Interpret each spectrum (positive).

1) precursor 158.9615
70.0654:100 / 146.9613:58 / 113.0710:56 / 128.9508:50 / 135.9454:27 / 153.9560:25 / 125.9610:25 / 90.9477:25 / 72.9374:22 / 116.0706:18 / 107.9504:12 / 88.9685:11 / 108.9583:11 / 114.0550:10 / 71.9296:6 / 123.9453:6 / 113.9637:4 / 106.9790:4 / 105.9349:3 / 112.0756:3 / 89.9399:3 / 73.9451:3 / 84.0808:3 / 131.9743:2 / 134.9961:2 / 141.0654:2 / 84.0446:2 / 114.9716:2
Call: Reads as inorganic or metal-containing ion. This scan alone may not settle the call. Elutes at 3.9 min.

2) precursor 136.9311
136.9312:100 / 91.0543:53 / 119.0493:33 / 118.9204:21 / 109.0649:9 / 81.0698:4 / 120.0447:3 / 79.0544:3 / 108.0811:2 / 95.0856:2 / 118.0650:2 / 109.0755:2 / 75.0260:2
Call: Precursor loses H2O to 118.9204. Elutes at 4.1 min.

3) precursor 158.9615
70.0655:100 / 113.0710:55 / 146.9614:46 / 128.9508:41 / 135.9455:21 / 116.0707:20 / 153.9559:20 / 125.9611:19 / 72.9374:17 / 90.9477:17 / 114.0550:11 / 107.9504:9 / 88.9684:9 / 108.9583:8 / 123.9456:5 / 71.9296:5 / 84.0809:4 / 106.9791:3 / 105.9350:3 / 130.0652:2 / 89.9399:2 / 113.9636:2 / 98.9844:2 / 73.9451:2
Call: Reads as inorganic or metal-containing ion. This scan alone may not settle the call. Elutes at 4.0 min.

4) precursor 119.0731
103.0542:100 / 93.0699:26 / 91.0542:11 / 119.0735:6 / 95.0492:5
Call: Small ions: 103.0542 C8H7+, 91.0542 C7H7+. Elutes at 3.8 min.

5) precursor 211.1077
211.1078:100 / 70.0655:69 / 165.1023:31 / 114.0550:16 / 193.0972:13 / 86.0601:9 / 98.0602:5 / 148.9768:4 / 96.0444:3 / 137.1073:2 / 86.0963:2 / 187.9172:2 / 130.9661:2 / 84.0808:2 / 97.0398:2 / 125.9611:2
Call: [M+H]+ of C10H14N2O3; a weak lead is Cyclic-Pro-hyp, O=C1C2CC(O)CN2C(=O)C2CCCN12 or something close to it. Elutes at 3.8 min.
Candidates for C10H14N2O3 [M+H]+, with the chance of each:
  Cyclic-Pro-hyp, O=C1C2CC(O)CN2C(=O)C2CCCN12: 51%
  C=CCC1C(=O)N2CCCC2C(=O)N1O: 6%
  other: 43%
Peaks:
  70.0655 C4H8N+ loss of C6H7NO3
  86.0601 C4H8NO+ loss of C6H7NO2
  98.0602 C5H8NO+ loss of C5H7NO2
  114.0550 C5H8NO2+ loss of C5H7NO
  165.1023 C9H13N2O+ loss of CH2O2
  193.0972 C10H13N2O2+ loss of H2O
  211.1078 C10H15N2O3+ (precursor)

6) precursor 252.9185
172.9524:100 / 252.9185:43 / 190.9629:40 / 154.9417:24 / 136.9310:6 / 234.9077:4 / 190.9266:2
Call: Reads as inorganic or metal-containing ion. Elutes at 4.1 min.

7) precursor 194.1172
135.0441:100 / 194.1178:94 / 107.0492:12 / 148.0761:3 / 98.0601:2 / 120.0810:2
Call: [M]+ of C11H16NO2; a weak lead is (4-carboxyphenyl)methyl-trimethylazanium, C[N+](C)(C)Cc1ccc(C(=O)O)cc1 or something close to it. Elutes at 3.8 min.
Candidates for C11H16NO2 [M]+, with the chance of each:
  (4-carboxyphenyl)methyl-trimethylazanium, C[N+](C)(C)Cc1ccc(C(=O)O)cc1: 33%
  (3-carboxyphenyl)methyl-trimethylazanium, C[N+](C)(C)Cc1cccc(C(=O)O)c1: 6%
  other: 61%
Peaks:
  107.0492 C7H7O+ loss of C4H9NO
  135.0441 C8H7O2+ loss of C3H9N
  194.1178 C11H16NO2+ (precursor)

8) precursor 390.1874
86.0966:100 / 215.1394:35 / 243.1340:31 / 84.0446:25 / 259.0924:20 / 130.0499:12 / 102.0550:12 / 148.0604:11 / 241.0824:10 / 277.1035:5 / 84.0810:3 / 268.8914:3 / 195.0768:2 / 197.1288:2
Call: [M+H]+ of C16H27N3O8; a weak lead is Leu-Glu-Glu, CC(C)CC(N)C(=O)NC(CCC(=O)O)C(=O)NC(CCC(=O)O)C(=O)O or something close to it. Elutes at 4.2 min.
Candidates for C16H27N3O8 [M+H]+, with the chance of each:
  Leu-Glu-Glu, CC(C)CC(N)C(=O)NC(CCC(=O)O)C(=O)NC(CCC(=O)O)C(=O)O: 40%
  Ile-Glu-Glu, CCC(C)C(N)C(=O)NC(CCC(=O)O)C(=O)NC(CCC(=O)O)C(=O)O: 6%
  other: 54%
Peaks:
  84.0446 C4H6NO+
  86.0966 C5H12N+
  102.0550 C4H8NO2+
  130.0499 C5H8NO3+
  148.0604 C5H10NO4+
  215.1394 C10H19N2O3+ loss of C6H9NO5
  241.0824 C10H13N2O5+ loss of C6H15NO3
  243.1340 C11H19N2O4+ loss of C5H9NO4
  259.0924 C10H15N2O6+ loss of C6H13NO2
  277.1035 C10H17N2O7+ loss of C6H11NO

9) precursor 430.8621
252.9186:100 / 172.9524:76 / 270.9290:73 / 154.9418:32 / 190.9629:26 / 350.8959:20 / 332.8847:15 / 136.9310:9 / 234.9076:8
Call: Reads as inorganic or metal-containing ion. Elutes at 4.1 min.

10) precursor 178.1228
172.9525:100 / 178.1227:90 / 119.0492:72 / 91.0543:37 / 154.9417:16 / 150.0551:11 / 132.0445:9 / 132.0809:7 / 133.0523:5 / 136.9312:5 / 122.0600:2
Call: Tentative composition C11H16NO+. Elutes at 4.1 min.

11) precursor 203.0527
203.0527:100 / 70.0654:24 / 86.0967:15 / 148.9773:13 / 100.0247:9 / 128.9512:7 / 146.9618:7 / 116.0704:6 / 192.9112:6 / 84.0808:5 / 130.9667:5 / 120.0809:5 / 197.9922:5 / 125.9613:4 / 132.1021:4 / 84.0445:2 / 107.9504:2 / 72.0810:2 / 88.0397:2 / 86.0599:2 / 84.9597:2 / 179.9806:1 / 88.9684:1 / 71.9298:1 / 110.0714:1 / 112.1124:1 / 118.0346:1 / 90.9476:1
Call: Small ions: 110.0714 C5H8N3+, 84.0445 C4H6NO+. Elutes at 4.0 min.

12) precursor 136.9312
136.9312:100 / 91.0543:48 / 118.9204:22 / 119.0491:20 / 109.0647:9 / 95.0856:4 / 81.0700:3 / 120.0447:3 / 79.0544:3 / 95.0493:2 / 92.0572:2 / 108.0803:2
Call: Precursor loses H2O to 118.9204. Elutes at 4.2 min.

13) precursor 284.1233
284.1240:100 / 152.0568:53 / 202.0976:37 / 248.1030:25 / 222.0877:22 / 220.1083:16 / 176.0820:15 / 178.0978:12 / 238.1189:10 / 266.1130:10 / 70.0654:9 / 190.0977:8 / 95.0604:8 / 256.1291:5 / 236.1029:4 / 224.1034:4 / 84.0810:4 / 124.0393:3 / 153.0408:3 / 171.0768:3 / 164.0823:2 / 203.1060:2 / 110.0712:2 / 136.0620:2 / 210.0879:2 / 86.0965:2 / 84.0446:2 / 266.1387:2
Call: Tentative composition C12H18N3O5+. This scan alone may not settle the call. Elutes at 3.7 min.
Peaks:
  70.0654 C4H8N+
  84.0810 C5H10N+
  95.0604 C5H7N2+ loss of C7H11NO5
  124.0393 C6H6NO2+ loss of C6H12N2O3
  164.0823 C8H10N3O+ loss of C4H8O4
  171.0768 C7H11N2O3+ loss of C5H7NO2
  176.0820 C9H10N3O+ loss of C3H8O4
  178.0978 C9H12N3O+ loss of C3H6O4
  190.0977 C10H12N3O+ loss of C2H6O4
  202.0976 C11H12N3O+ loss of CH6O4
  220.1083 C11H14N3O2+ loss of CH2O2 + H2O
  222.0877 C10H12N3O3+ loss of C2H6O2
  224.1034 C10H14N3O3+ loss of C2H4O2
  236.1029 C11H14N3O3+ loss of CH4O2
  238.1189 C11H16N3O3+ loss of CH2O2
  248.1030 C12H14N3O3+ loss of 2 H2O
  256.1291 C11H18N3O4+ loss of CO
  266.1130 C12H16N3O4+ loss of H2O
  284.1240 C12H18N3O5+ (precursor)

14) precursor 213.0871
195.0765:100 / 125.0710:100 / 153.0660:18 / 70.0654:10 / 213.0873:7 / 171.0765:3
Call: [M+H]+ of C9H12N2O4; a weak lead is O=C(O)CC1NC(=O)C2CCCN2C1=O or something close to it. Elutes at 4.1 min.
Candidates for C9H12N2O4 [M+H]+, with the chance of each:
  O=C(O)CC1NC(=O)C2CCCN2C1=O: 57%
  other: 43%
Peaks:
  70.0654 C4H8N+ loss of C5H5NO4
  125.0710 C6H9N2O+ loss of C3H4O3
  153.0660 C7H9N2O2+ loss of C2H4O2
  195.0765 C9H11N2O3+ loss of H2O
  213.0873 C9H13N2O4+ (precursor)

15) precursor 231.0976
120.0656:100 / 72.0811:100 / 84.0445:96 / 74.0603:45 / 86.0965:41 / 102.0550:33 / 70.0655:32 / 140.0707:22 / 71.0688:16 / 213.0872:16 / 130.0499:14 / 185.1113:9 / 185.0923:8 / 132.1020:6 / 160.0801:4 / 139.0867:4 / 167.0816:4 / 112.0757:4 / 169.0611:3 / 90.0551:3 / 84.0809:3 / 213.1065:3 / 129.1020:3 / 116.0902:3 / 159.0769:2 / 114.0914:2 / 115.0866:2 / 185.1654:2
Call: [M+H-H2O]+ of C9H16N2O6; a weak lead is Glu-Thr, CC(O)C(NC(=O)C(N)CCC(=O)O)C(=O)O or something close to it. Elutes at 3.7 min.
Candidates, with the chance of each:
  CC(O)C(NC(=O)C1CCC(=O)N1)C(=O)O as [M+H]+: 25%
  Glu-Thr, CC(O)C(NC(=O)C(N)CCC(=O)O)C(=O)O as [M+H-H2O]+: 20%
  gamma-glutamylthreonine, CC(O)C(NC(=O)CCC(N)C(=O)O)C(=O)O as [M+H-H2O]+: 4%
  other: 51%
Peaks:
  70.0655 C4H8N+ loss of C5H7NO5
  72.0811 C4H10N+ loss of C5H5NO5
  74.0603 C3H8NO+ loss of C6H7NO4
  84.0445 C4H6NO+ loss of C5H9NO4
  86.0965 C5H12N+ loss of C4H3NO5
  102.0550 C4H8NO2+ loss of C5H7NO3
  120.0656 C4H10NO3+ loss of C5H5NO2
  130.0499 C5H8NO3+ loss of C4H7NO2
  132.1020 C6H14NO2+ loss of C3HNO3
  140.0707 C7H10NO2+ loss of C2H5NO3
  185.0923 C8H13N2O3+ loss of CH2O2
  213.0872 C9H13N2O4+ loss of H2O

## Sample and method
Mass spectrometer: Q Exactive
Run details: method: Scherzo column, positive ESI, Q Exactive; run type: blank
Data set: Tomato Endophyte Positive Mode
Tags: Tomato, Endophyte
